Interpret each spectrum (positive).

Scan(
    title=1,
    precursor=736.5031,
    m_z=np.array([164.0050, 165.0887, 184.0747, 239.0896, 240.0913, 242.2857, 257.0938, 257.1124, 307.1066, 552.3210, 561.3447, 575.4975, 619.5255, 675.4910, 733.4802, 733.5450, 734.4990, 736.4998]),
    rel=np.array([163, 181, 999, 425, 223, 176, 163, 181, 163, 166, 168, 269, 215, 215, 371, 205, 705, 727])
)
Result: Formula: undetermined. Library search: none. Elutes at 658 s.

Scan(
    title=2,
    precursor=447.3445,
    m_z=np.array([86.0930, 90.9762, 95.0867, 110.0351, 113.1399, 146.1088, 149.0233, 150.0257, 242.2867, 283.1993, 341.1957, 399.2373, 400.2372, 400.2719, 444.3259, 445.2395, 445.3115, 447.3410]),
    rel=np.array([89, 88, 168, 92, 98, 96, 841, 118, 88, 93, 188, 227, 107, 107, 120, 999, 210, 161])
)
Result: By mass alone: 95.0867 C7H11+. Formula: undetermined. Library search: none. Elutes at 643 s.

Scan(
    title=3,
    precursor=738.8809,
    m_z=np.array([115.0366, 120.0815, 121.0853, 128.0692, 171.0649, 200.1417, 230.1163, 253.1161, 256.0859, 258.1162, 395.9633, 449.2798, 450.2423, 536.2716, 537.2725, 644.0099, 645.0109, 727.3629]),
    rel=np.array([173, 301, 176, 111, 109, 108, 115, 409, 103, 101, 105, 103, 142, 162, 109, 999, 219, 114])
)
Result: By mass alone: 121.0853 C5H13O3+, 120.0815 C8H10N+. Formula: undetermined. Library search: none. Elutes at 256 s.

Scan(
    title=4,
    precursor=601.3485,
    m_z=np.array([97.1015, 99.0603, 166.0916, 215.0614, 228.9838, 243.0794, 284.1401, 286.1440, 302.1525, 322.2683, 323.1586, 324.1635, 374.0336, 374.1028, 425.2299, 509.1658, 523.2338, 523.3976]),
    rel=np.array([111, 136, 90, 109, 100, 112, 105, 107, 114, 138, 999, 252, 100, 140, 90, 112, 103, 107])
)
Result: By mass alone: 97.1015 C7H13+. Formula: undetermined. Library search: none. Elutes at 391 s.

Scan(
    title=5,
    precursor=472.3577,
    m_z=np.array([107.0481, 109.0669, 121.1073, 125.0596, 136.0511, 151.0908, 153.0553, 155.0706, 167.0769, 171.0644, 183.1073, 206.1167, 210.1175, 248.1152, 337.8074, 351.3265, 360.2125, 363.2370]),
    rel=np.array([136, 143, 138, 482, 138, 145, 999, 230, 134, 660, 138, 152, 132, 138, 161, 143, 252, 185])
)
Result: Formula: undetermined. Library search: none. Elutes at 583 s.

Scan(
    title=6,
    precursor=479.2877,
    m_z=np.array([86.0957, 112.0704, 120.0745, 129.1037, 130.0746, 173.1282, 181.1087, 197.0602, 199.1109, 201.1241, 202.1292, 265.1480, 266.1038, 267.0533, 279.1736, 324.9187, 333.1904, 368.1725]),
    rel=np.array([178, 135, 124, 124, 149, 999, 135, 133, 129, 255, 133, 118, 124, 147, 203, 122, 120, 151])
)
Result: By mass alone: 86.0957 C5H12N+. Formula: undetermined. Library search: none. Elutes at 228 s.

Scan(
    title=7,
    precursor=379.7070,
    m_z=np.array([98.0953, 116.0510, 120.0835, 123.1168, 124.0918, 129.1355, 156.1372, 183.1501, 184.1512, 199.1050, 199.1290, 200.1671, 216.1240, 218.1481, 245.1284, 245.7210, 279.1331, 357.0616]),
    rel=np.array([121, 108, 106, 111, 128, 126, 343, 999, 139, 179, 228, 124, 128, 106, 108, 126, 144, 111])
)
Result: By mass alone: 123.1168 C9H15+, 98.0953 C6H12N+. Formula: undetermined. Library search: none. Elutes at 235 s.

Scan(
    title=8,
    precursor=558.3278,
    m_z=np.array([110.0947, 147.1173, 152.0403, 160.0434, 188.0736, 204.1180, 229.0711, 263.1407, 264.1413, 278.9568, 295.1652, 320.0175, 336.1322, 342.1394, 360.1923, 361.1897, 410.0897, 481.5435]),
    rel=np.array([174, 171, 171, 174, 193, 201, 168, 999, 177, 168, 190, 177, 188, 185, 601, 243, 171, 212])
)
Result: Tentative composition C29H44N5O6+. The call may need more than this one scan. Confidence 0.68. Elutes at 218 s.
Peak formulas, by exact mass: 147.1173 C11H15+; 263.1407 C14H19N2O3+; 295.1652 C15H23N2O4+; 336.1322 C14H18N5O5+; 342.1394 C13H20N5O6+; 360.1923 C19H26N3O4+; 361.1897 C18H25N4O4+
Chance of each structure for C29H43N5O6 [M+H]+: CC(C)C(N)C(=O)NC(C(=O)N1CCCC1C(=O)N1CCCC1C(=O)NC(Cc1ccccc1)C(=O)O)C(C)C, p=41%; none of these, p=59%

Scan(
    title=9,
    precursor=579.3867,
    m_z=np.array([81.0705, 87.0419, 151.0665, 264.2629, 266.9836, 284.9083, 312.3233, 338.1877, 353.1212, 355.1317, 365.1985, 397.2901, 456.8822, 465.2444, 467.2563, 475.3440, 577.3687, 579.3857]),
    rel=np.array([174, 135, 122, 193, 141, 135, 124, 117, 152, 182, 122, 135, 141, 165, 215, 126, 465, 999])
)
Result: By mass alone: 81.0705 C6H9+. Formula: undetermined. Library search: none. Elutes at 570 s.

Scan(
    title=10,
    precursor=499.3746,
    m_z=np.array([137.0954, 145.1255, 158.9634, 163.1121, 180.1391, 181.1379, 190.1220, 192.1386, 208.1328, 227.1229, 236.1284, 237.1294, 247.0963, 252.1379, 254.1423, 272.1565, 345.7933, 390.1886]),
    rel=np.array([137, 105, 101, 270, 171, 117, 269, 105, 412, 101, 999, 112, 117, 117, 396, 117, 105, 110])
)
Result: Formula candidates: C27H51N2O6+ (80% of fragment height). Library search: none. Elutes at 526 s.

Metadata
Study organism: Homo sapiens
Acquired on: maXis
Preparation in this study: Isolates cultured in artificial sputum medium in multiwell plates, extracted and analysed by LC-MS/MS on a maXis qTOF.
Medium: artificial sputum medium
Material: culture
Project: CF Strains ASM Media
